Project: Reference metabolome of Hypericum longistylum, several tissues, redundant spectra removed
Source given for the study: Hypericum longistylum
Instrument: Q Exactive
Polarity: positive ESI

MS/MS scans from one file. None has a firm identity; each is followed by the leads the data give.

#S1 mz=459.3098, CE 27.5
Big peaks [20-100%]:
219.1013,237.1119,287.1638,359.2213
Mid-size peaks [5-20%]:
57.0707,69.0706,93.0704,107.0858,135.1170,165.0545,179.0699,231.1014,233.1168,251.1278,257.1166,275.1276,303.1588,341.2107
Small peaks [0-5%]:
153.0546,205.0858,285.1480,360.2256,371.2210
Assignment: Assigned ions: 359.2213 C22H31O4+, 287.1638 C18H23O3+, 219.1013 C13H15O3+. [M+H]+ of C28H42O5; a weak lead is C=C(C)C1CCC(C)(OC)C1CC1=C(O)C(C)(CC=C(C)C)C(=O)C(C(=O)C(C)CC)=C1O or something close to it.
Structure candidates for C28H42O5 [M+H]+, most likely first: C=C(C)C1CCC(C)(OC)C1CC1=C(O)C(C)(CC=C(C)C)C(=O)C(C(=O)C(C)CC)=C1O (29%); Petiolin L, CCC(C)C(=O)C1=C2OC(C(C)(O)CCC=C(C)C)CC2(CC=C(C)C)C(=O)C(C)(C)C1=O (6%); something else (65%)

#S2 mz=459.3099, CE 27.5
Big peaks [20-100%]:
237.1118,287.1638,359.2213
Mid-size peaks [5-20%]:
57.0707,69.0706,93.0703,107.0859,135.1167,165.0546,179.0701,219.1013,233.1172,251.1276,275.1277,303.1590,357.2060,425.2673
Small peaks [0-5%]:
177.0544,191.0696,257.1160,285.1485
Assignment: Assigned ions: 359.2213 C22H31O4+, 287.1638 C18H23O3+, 237.1118 C13H17O4+, 219.1013 C13H15O3+. [M+H]+ of C28H42O5; a weak lead is C=C(C)C1CCC(C)(OC)C1CC1=C(O)C(C)(CC=C(C)C)C(=O)C(C(=O)C(C)CC)=C1O or something close to it.
Structure candidates for C28H42O5 [M+H]+, most likely first: C=C(C)C1CCC(C)(OC)C1CC1=C(O)C(C)(CC=C(C)C)C(=O)C(C(=O)C(C)CC)=C1O (29%); Petiolin L, CCC(C)C(=O)C1=C2OC(C(C)(O)CCC=C(C)C)CC2(CC=C(C)C)C(=O)C(C)(C)C1=O (6%); something else (65%)

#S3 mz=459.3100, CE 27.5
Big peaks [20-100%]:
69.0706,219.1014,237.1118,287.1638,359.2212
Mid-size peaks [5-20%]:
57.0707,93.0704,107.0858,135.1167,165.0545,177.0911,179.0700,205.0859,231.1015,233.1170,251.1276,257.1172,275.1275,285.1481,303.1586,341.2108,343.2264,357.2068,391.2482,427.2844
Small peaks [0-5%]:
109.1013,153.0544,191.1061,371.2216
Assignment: Fragment formulas: 359.2212 C22H31O4+, 287.1638 C18H23O3+, 251.1276 C14H19O4+, 237.1118 C13H17O4+, 219.1014 C13H15O3+, 69.0706 C5H9+. [M+H]+ of C28H42O5; a weak lead is C=C(C)C1CCC(C)(OC)C1CC1=C(O)C(C)(CC=C(C)C)C(=O)C(C(=O)C(C)CC)=C1O or something close to it.
Structure candidates for C28H42O5 [M+H]+, most likely first: C=C(C)C1CCC(C)(OC)C1CC1=C(O)C(C)(CC=C(C)C)C(=O)C(C(=O)C(C)CC)=C1O (29%); Petiolin L, CCC(C)C(=O)C1=C2OC(C(C)(O)CCC=C(C)C)CC2(CC=C(C)C)C(=O)C(C)(C)C1=O (6%); something else (65%)

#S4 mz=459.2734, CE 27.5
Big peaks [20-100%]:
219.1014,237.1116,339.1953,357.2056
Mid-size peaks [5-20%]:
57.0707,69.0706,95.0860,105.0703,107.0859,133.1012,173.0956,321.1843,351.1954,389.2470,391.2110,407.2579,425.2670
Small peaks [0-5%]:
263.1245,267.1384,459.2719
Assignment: Precursor loses C5H8 to 391.2110. Assigned ions: 357.2056 C22H29O4+, 339.1953 C22H27O3+. C27H39O6+; most likely C27H38O6 as [M+H]+. No structure assigned.

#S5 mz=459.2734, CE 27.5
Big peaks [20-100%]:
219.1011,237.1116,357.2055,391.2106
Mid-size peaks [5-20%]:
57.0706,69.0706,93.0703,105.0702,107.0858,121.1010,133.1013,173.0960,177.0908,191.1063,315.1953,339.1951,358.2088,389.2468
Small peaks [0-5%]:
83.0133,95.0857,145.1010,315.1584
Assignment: Precursor loses C5H8 to 391.2106. Fragments: 391.2106 C22H31O6+, 357.2055 C22H29O4+, 237.1116 C13H17O4+, 219.1011 C13H15O3+. C27H39O6+; most likely C27H38O6 as [M+H]+. No structure assigned.

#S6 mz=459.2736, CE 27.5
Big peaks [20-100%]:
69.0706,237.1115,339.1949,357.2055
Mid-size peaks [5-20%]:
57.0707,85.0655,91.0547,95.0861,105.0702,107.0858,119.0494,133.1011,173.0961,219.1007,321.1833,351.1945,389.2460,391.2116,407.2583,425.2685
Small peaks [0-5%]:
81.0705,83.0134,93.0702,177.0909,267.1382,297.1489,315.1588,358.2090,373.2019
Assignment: Precursor loses C5H8 to 391.2116. C27H39O6+; most likely C27H38O6 as [M+H]+. No structure assigned.

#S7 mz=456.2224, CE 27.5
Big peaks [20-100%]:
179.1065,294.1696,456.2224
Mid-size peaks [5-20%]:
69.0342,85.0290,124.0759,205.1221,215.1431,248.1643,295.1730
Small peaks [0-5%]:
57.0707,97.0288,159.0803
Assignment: Precursor loses C6H10O5 to 294.1696. Ion formula probably C22H34NO9+.

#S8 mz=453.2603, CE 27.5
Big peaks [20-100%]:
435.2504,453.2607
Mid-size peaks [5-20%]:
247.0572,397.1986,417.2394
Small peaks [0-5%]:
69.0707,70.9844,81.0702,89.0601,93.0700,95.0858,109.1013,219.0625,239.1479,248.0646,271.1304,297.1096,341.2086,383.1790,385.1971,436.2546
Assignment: Precursor loses H2O to 435.2504, 2 H2O to 417.2394, C4H8 to 397.1986. Fragment formulas: 435.2504 C26H36NaO4+, 397.1986 C22H30NaO5+, 341.2086 C20H30NaO3+, 247.0572 C11H12NaO5+. Ion formula probably C26H38NaO5+.

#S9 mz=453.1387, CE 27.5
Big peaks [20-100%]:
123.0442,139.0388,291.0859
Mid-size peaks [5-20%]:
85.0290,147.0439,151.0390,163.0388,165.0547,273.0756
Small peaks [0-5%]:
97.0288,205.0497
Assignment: Precursor loses C6H10O5 to 291.0859. [M+H]+ of C21H24O11; a weak lead is Catechin 7-O-glucopyranoside, OCC1OC(Oc2cc(O)c3c(c2)OC(c2ccc(O)c(O)c2)C(O)C3)C(O)C(O)C1O or something close to it.
Structure candidates for C21H24O11 [M+H]+, most likely first: Catechin 7-O-glucopyranoside, OCC1OC(Oc2cc(O)c3c(c2)OC(c2ccc(O)c(O)c2)C(O)C3)C(O)C(O)C1O (9%); Catechin-5-O-glucoside, OCC1OC(Oc2cc(O)cc3c2CC(O)C(c2ccc(O)c(O)c2)O3)C(O)C(O)C1O (5%); something else (86%)

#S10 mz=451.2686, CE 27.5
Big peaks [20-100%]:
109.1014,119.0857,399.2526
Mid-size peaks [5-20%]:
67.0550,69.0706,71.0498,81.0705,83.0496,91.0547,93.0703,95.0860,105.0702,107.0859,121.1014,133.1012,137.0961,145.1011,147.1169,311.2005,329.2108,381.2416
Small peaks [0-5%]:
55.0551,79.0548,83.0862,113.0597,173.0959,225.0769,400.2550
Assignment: Assigned ions: 119.0857 C9H11+, 109.1014 C8H13+. Ion formula probably C25H39O7+.

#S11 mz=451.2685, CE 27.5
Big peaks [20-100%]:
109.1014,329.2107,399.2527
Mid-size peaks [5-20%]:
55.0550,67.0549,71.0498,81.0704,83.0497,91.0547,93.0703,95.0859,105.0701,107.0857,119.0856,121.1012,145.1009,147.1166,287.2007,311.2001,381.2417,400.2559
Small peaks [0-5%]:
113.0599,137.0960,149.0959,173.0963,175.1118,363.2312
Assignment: Main product ions: 329.2107 C21H29O3+, 109.1014 C8H13+, 67.0549 C5H7+. Ion formula probably C25H39O7+.

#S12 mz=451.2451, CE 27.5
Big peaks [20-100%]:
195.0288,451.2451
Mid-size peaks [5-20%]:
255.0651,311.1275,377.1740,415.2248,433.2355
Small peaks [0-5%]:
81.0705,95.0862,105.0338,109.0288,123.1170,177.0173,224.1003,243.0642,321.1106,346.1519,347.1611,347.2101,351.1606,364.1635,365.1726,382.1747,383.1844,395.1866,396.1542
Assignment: Precursor loses H2O to 433.2355, 2 H2O to 415.2248, C5H8 to 383.1844. By mass alone: 123.1170 C9H15+, 109.0288 C6H5O2+, 81.0705 C6H9+. Tentative formulas, best first: C26H36NaO5+ (85% of fragment height). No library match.

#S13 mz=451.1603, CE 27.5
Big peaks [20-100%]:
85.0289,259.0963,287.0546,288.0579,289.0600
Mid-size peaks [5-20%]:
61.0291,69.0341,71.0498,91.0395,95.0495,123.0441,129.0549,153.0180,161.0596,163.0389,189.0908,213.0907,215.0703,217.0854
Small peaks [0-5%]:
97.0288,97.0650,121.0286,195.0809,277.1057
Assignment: By mass alone: 129.0549 C6H9O3+, 123.0441 C7H7O2+, 95.0495 C6H7O+, 91.0395 C3H7O3+, 85.0289 C4H5O2+, 71.0498 C4H7O+, 69.0341 C4H5O+, 61.0291 C2H5O2+. Tentative formulas, best first: C23H23N4O6+ (100% of fragment height). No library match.

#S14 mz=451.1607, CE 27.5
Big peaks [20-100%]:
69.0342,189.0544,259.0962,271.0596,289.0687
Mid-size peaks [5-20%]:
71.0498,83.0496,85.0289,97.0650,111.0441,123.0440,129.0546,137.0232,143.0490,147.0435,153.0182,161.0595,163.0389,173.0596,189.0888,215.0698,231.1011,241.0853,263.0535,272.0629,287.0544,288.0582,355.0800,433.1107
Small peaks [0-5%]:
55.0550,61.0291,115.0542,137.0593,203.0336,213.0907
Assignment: Tentative formulas, best first: C23H23N4O6+ (100% of fragment height). If right, neutral C23H22N4O6, [M+H]+. If C23H23N4O6+: peaks explained: 271.0596 C15H11O5+, 189.0544 C11H9O3+. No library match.

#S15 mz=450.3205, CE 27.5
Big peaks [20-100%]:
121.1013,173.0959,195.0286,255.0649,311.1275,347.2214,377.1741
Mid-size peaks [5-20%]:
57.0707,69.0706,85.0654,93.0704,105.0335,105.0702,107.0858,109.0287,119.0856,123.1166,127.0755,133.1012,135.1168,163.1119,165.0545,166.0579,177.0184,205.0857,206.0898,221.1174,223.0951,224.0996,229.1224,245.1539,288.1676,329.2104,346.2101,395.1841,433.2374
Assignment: Fragment formulas: 347.2214 C21H31O4+, 195.0286 C9H7O5+, 173.0959 C12H13O+, 121.1013 C9H13+. C26H44NO5+; most likely C26H40O5 as [M+NH4]+. No structure assigned.
